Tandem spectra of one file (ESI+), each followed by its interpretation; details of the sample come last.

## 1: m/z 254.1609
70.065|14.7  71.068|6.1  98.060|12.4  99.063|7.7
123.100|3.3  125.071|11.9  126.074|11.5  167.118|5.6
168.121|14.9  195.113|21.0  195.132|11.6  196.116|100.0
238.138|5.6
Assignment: Ion formula probably C11H20N5O2+. Much of the strong signal is not assigned to this ion. Observed at 137 s.

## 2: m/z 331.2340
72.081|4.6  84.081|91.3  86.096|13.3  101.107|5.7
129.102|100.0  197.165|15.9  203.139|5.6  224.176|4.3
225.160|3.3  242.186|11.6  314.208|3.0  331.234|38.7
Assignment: [M+H]+ of C15H30N4O4; a weak lead is Lys-Ala-Leu, CC(C)CC(NC(=O)C(C)NC(=O)C(N)CCCCN)C(=O)O or something close to it. Class: Polypeptides. Observed at 138 s.
Ranked candidates for C15H30N4O4 [M+H]+: 0.30 Lys-Ala-Ile, CCC(C)C(NC(=O)C(C)NC(=O)C(N)CCCCN)C(=O)O; 0.12 Lys-Ala-Leu, CC(C)CC(NC(=O)C(C)NC(=O)C(N)CCCCN)C(=O)O; 0.05 Lys-Ile-Ala, CCC(C)C(NC(=O)C(N)CCCCN)C(=O)NC(C)C(=O)O; 0.53 none of these

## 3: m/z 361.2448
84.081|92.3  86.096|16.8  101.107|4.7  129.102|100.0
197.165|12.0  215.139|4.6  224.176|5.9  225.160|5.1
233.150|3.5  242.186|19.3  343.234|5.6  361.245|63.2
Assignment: [M+H]+ of C16H32N4O5; a weak lead is Leu-Lys-Thr, CC(C)CC(N)C(=O)NC(CCCCN)C(=O)NC(C(=O)O)C(C)O or something close to it. Class: Polypeptides. Observed at 139 s.

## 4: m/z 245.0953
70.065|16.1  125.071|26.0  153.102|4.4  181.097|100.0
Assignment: [M+H]+ of C10H16N2O3S; a weak lead is Cyclo(L-Pro-OMet), C[S+]([O-])CCC1NC(=O)C2CCCN2C1=O or something close to it. Class: Carboxylic acids and derivatives. Observed at 141 s.
Ranked candidates for C10H16N2O3S [M+H]+: 0.66 Cyclo(L-Pro-OMet), C[S+]([O-])CCC1NC(=O)C2CCCN2C1=O; 0.34 none of these

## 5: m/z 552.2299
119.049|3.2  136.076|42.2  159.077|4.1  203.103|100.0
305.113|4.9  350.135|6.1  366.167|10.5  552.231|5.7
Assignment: [M+H]+ of C24H33N5O10; a weak lead is CC(NC(=O)C(N)CC(=O)O)C(=O)NC(Cc1ccc(O)cc1)C(=O)N1CCCC1C(=O)NC(CO)C(=O)O or something close to it. Class: Polypeptides. Observed at 143 s.
Ranked candidates for C24H33N5O10 [M+H]+: 0.54 CC(NC(=O)C(N)CC(=O)O)C(=O)NC(Cc1ccc(O)cc1)C(=O)N1CCCC1C(=O)NC(CO)C(=O)O; 0.46 none of these

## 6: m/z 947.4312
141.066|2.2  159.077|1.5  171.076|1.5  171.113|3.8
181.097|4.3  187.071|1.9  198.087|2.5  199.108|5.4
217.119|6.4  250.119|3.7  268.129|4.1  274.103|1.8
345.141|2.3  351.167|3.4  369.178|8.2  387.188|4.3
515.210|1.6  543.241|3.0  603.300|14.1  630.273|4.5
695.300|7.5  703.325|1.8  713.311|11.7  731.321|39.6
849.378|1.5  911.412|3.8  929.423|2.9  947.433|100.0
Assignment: Low-mass fragments fit 171.113 C8H15N2O2+, 141.066 C6H9N2O2+. Observed at 146 s.

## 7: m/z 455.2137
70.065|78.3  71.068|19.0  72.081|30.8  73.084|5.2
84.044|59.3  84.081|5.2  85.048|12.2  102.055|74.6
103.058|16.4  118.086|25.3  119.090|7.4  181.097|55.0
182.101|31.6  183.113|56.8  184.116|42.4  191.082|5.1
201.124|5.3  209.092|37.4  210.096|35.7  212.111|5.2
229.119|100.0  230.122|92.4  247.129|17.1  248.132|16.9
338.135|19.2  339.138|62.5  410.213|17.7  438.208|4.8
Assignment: Ion C20H31N4O8+, likely [M+H]+ of C20H30N4O8; structure open. Observed at 148 s.

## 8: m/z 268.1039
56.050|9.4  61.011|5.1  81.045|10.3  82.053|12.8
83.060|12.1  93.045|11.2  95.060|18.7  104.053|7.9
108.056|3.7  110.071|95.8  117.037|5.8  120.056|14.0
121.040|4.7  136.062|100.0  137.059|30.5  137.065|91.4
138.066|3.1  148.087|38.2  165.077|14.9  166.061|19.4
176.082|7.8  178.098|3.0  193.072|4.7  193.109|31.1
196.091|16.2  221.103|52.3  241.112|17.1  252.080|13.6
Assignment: [M+H]+ of C10H13N5O4; a weak lead is Adenosine, Nc1ncnc2c1ncn2C1OC(CO)C(O)C1O or something close to it. Observed at 150 s.
Ranked candidates for C10H13N5O4 [M+H]+: 0.25 Adenosine, Nc1ncnc2c1ncn2C1OC(CO)C(O)C1O; 0.75 none of these

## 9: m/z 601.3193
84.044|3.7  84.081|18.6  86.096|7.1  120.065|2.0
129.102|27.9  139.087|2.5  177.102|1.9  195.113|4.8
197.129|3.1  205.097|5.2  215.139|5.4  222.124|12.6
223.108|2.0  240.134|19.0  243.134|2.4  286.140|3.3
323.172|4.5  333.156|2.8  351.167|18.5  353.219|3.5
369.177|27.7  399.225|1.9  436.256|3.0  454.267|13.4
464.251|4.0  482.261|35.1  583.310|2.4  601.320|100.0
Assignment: Ion C26H45N6O10+, likely [M+H]+ of C26H44N6O10; structure open. Class: Polypeptides. Observed at 151 s.
Ranked candidates for C26H44N6O10 [M+H]+: 0.12 CCC(C)C(NC(=O)C(CCC(=O)O)NC(=O)C(CCCCN)NC(=O)C1CCC(=O)N1)C(=O)NC(C(=O)O)C(C)O (in silico); 0.88 none of these

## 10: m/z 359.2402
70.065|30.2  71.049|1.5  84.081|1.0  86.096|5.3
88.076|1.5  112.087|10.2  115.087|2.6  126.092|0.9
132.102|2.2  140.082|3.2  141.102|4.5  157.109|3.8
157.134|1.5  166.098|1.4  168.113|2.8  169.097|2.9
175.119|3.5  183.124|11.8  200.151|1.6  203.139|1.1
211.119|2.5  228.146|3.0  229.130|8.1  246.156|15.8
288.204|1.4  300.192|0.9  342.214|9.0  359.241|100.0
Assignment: [M+H]+ of C15H30N6O4; a weak lead is Arg-Ala-Ile, CCC(C)C(NC(=O)C(C)NC(=O)C(N)CCCN=C(N)N)C(=O)O or something close to it. Class: Polypeptides. Observed at 151 s.
Ranked candidates for C15H30N6O4 [M+H]+: 0.27 Arg-Ala-Ile, CCC(C)C(NC(=O)C(C)NC(=O)C(N)CCCN=C(N)N)C(=O)O; 0.04 Arg-Ala-Leu, CC(C)CC(NC(=O)C(C)NC(=O)C(N)CCCN=C(N)N)C(=O)O; 0.69 none of these

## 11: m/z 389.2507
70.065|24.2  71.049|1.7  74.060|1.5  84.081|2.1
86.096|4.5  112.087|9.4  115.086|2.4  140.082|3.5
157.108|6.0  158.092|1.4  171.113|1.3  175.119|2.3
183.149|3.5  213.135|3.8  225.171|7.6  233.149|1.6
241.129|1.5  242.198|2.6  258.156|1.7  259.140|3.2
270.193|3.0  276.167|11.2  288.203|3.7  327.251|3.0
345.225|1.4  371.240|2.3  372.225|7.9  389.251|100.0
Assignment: [M+H]+ of C16H32N6O5; a weak lead is Arg-Thr-Ile, CCC(C)C(NC(=O)C(NC(=O)C(N)CCCN=C(N)N)C(C)O)C(=O)O or something close to it. Class: Polypeptides. Observed at 153 s.

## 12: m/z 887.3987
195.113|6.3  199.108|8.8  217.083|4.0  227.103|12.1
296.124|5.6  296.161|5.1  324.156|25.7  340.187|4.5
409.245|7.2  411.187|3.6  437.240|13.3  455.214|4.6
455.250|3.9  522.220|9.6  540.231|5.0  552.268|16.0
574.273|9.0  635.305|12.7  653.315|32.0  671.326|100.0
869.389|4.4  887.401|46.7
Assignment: Ion C37H59N8O17+, likely [M+H]+ of C37H58N8O17; structure open. Observed at 158 s.

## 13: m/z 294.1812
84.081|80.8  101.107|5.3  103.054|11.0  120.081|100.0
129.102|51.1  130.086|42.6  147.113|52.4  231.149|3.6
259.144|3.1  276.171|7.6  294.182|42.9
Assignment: [M+H]+ of C15H23N3O3; probably phenylalanyllysine, NCCCCC(NC(=O)C(N)Cc1ccccc1)C(=O)O or a near isomer. Class: Carboxylic acids and derivatives. Observed at 162 s.
Ranked candidates for C15H23N3O3 [M+H]+: 0.73 phenylalanyllysine, NCCCCC(NC(=O)C(N)Cc1ccccc1)C(=O)O; 0.27 none of these

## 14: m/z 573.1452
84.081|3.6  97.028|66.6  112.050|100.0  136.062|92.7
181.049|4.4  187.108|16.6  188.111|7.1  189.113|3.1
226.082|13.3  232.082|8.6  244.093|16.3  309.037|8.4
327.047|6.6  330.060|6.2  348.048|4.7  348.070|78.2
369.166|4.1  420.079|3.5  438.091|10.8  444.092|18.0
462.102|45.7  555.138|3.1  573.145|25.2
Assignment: [M+H]+ of C19H25N8O11P; a weak lead is Nc1ccn(C2OC(CO)C(O)C2OP(=O)(O)OCC2OC(n3cnc4c(N)ncnc43)C(O)C2O)c(=O)n1 or something close to it. Class: Pyrimidine nucleotides. Observed at 162 s.
Ranked candidates for C19H25N8O11P [M+H]+: 0.30 Nc1ccn(C2OC(COP(=O)(O)OC3C(CO)OC(n4cnc5c(N)ncnc54)C3O)C(O)C2O)c(=O)n1; 0.14 Nc1ccn(C2OC(CO)C(O)C2OP(=O)(O)OCC2OC(n3cnc4c(N)ncnc43)C(O)C2O)c(=O)n1; 0.12 CpA, Nc1ccn(C2OC(CO)C(OP(=O)(O)OCC3OC(n4cnc5c(N)ncnc54)C(O)C3O)C2O)c(=O)n1; 0.07 Nc1ccn(C2OC(COP(=O)(O)OC3C(O)C(CO)OC3n3cnc4c(N)ncnc43)C(O)C2O)c(=O)n1; 0.37 none of these

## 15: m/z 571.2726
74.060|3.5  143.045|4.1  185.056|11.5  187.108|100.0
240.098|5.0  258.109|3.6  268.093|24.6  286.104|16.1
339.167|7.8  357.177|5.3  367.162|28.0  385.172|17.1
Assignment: Ion C24H39N6O10+, likely [M+H]+ of C24H38N6O10; structure open. Observed at 163 s.

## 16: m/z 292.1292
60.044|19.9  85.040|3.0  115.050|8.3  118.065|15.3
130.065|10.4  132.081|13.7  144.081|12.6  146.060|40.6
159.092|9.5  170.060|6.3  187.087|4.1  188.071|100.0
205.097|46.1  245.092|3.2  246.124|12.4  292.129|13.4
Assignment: [M+H]+ of C14H17N3O4; probably NC(CO)C(=O)NC(Cc1c[nH]c2ccccc12)C(=O)O or a near isomer. Class: Carboxylic acids and derivatives. Observed at 166 s.
Ranked candidates for C14H17N3O4 [M+H]+: 0.74 NC(CO)C(=O)NC(Cc1c[nH]c2ccccc12)C(=O)O; 0.26 none of these

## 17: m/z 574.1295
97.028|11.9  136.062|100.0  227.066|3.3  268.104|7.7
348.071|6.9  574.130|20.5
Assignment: Ion C19H25N7O12P+, likely [M+H]+ of C19H24N7O12P; structure open. Observed at 166 s.
Ranked candidates for C19H24N7O12P [M+H]+: 0.25 Nc1ncnc2c1ncn2C1OC(CO)C(OP(=O)(O)OCC2OC(n3ccc(=O)[nH]c3=O)C(O)C2O)C1O; 0.17 Uridylyladenosine, Nc1ncnc2c1ncn2C1OC(COP(=O)(O)OC2C(CO)OC(n3ccc(=O)[nH]c3=O)C2O)C(O)C1O; 0.58 none of these

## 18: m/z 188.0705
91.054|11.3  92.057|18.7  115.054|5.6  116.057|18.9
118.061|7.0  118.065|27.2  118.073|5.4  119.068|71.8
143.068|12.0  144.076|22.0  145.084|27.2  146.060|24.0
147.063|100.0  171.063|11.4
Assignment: Ion formula C11H10NO2+; adduct and structure open. Much of the strong signal is not assigned to this ion. Observed at 173 s.

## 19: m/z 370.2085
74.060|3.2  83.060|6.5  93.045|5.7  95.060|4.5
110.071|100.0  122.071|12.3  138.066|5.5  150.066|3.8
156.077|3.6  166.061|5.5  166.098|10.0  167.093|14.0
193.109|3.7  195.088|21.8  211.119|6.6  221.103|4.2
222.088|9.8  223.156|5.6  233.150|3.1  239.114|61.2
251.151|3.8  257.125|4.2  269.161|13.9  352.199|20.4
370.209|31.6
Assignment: [M+H]+ of C16H27N5O5; a weak lead is CCC(C)C(NC(=O)C(Cc1cnc[nH]1)NC(=O)C(N)C(C)O)C(=O)O or something close to it. Class: Polypeptides. Observed at 173 s.

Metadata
Source: Bifidobacterium longum
Acquired on: Orbitrap Fusion Lumos
Study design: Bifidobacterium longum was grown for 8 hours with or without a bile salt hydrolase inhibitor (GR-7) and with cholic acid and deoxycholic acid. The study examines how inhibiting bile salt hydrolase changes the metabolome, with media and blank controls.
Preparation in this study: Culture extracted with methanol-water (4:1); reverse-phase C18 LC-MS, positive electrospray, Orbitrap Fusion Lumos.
Sample metadata: extract: methanol-water (4:1); treatment: GR-7 (bile salt hydrolase inhibitor) with cholic acid and deoxycholic acid; material: culture; time: 8 hours; method: C18 reverse phase, positive ESI, Orbitrap Fusion Lumos
Dataset: Bile salt hydrolase Inhibitor (GR-7) and Cholic acid (CA)/Deoxycholic Acid (DCA) treated Bifidobacterium Samples
Repository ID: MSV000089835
